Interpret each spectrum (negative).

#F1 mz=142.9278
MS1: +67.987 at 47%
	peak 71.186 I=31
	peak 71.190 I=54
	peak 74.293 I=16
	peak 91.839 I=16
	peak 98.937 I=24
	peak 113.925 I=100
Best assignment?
Likely inorganic or metal-containing ion. This scan alone may not settle the call. Observed at 24.3 min. CE 21.5.

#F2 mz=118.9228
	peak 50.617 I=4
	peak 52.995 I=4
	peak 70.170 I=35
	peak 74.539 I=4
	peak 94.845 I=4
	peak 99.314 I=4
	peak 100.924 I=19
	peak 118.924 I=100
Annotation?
Likely inorganic or metal-containing ion. This scan alone may not settle the call. The spectrum may be mixed. Observed at 24.3 min. CE 21.5.

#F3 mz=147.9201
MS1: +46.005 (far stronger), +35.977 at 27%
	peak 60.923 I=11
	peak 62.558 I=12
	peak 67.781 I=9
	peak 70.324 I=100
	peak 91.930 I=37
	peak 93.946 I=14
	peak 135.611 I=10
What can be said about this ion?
Likely inorganic or metal-containing ion. This scan alone may not settle the call. Observed at 24.3 min. CE 21.5.

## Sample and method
Organism: Solanum lycopersicum
Instrument: Thermo Q Exactive Plus Orbitrap
Study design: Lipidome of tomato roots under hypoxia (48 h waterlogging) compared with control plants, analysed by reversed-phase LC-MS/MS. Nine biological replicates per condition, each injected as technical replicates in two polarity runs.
This injection: extract: isopropanol/chloroform/methanol lipid extraction; strain: Moneymaker; treatment: hypoxia (48 h waterlogging); method: C30 reversed phase, negative mode; material: roots
Data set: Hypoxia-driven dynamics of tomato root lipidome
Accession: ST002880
